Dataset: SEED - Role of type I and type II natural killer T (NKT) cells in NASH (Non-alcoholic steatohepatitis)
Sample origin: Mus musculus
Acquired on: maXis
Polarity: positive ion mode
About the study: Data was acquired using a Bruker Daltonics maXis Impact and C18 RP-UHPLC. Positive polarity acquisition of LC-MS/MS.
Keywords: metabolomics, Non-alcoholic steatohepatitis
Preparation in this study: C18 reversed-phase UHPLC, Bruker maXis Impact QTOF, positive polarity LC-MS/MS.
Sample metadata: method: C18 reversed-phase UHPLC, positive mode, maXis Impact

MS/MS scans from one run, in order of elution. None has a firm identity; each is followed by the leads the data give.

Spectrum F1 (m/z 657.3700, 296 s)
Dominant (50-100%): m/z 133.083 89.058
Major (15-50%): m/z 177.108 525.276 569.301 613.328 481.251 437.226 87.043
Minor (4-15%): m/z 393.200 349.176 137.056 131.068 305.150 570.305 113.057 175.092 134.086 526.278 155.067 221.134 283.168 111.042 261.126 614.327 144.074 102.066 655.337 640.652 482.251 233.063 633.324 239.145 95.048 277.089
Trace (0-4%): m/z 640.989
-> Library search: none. Formula: undetermined. Fragments with one fitting formula: 89.058 C4H9O2+, 87.043 C4H7O2+.

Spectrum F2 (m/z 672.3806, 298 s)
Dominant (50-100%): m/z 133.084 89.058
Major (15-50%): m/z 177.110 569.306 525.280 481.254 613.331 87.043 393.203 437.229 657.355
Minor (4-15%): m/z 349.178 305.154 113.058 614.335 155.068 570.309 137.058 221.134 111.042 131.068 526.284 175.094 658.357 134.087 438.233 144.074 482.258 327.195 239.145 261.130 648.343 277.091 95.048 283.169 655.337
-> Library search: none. Formula: undetermined. Fragments with one fitting formula: 89.058 C4H9O2+, 87.043 C4H7O2+.

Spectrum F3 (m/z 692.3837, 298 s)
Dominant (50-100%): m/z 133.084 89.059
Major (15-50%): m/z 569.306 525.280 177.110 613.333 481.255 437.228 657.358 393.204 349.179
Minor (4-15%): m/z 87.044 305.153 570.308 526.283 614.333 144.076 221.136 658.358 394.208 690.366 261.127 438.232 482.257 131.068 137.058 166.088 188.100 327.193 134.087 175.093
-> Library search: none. Formula: undetermined. Fragments with one fitting formula: 89.059 C4H9O2+, 87.044 C4H7O2+.
